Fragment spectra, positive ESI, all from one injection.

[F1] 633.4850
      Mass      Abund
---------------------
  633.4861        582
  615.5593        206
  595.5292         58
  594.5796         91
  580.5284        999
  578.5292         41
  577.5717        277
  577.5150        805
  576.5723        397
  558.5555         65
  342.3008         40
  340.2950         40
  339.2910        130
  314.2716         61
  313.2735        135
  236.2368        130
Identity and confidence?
Ion formula probably C37H70KO5+. Another ion of the same compound would help confirm this. Some main peaks are unassigned, so the spectrum may be mixed. Elutes at 479 s.

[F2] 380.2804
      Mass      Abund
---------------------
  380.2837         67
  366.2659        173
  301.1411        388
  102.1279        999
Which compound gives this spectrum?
Ion formula probably C22H38NO4+. A better scan would help confirm this. Elutes at 482 s.

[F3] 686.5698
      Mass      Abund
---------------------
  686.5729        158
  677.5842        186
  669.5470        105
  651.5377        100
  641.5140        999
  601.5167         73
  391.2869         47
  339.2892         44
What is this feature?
Ion formula probably C43H76NO5+. Elutes at 462 s.

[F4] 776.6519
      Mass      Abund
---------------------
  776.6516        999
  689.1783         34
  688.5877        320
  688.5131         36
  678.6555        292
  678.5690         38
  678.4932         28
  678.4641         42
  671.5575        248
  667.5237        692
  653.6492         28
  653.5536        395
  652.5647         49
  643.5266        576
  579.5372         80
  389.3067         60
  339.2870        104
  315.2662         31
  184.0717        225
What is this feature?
Ion formula probably C44H91NO7P+. Elutes at 480 s.

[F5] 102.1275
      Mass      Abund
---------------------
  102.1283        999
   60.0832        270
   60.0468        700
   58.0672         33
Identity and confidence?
Ion formula probably C6H16N+. Elutes at 463 s.

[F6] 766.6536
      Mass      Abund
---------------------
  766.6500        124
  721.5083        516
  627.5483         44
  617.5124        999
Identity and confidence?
Ion formula probably C46H88NO7+. A better scan would help confirm this. Some main peaks are unassigned, so the spectrum may be mixed. Elutes at 474 s.

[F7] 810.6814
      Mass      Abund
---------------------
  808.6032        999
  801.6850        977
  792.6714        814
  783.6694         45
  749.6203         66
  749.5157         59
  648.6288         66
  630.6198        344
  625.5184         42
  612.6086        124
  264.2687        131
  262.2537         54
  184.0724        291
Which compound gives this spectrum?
Precursor loses H2O to 792.6714, C6H12O6 to 630.6198. Composition C48H92NO8+; not identified further. A better scan would help confirm this. Elutes at 475 s.

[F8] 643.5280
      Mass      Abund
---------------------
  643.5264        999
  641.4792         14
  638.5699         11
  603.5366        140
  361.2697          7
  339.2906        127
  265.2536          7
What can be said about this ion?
Ion formula probably C39H72NaO5+. Elutes at 479 s.

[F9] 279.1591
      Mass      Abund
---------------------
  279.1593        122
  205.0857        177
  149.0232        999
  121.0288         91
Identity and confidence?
Tentatively Dibutyl phthalate, CCCCOC(=O)c1ccccc1C(=O)OCCCC or a related isomer (C16H22O4, [M+H]+). Class: Benzene and substituted derivatives. Elutes at 464 s.
Possible structures for C16H22O4 [M+H]+ (probability): Octyl hydrogen phthalate, CCCCCCCCOC(=O)c1ccccc1C(=O)O: 0.30; Dibutyl phthalate, CCCCOC(=O)c1ccccc1C(=O)OCCCC: 0.15; Diisobutyl phthalate, CC(C)COC(=O)c1ccccc1C(=O)OCC(C)C: 0.06; Butyl isobutyl phthalate, CCCCOC(=O)c1ccccc1C(=O)OCC(C)C: 0.03; none of these: 0.46

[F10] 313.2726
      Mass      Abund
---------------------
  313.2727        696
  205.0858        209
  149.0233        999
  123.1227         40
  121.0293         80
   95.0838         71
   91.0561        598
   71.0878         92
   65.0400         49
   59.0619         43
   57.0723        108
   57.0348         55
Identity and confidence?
Composition C19H37O3+; not identified further. Possibly formed in the source. Elutes at 473 s.

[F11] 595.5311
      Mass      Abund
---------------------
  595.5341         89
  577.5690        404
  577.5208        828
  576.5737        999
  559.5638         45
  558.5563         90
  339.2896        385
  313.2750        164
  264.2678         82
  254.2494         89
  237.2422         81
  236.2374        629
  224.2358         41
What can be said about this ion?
Precursor loses H2O to 577.5208. Composition C37H71O5+; not identified further. Some main peaks are unassigned, so the spectrum may be mixed. Elutes at 479 s.

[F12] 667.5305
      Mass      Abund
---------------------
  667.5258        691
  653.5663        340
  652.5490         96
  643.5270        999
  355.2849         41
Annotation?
Ion formula probably C41H72NaO5+. Another ion of the same compound would help confirm this. Elutes at 480 s.

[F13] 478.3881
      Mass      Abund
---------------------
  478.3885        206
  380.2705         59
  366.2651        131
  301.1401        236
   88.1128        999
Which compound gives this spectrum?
Low-mass fragments fit 88.1128 C5H14N+. Tentative formulas, best first: C29H52NO4+ (51% of fragment height). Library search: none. Elutes at 482 s.

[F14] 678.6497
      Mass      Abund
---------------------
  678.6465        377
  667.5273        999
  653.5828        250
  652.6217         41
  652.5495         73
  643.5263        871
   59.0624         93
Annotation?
Likely inorganic or metal-containing ion. Elutes at 480 s.

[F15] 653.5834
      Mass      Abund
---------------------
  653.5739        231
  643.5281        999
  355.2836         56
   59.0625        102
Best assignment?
Ion formula probably C39H77N2O5+. A better scan would help confirm this. Some main peaks are unassigned, so the spectrum may be mixed. Elutes at 480 s.

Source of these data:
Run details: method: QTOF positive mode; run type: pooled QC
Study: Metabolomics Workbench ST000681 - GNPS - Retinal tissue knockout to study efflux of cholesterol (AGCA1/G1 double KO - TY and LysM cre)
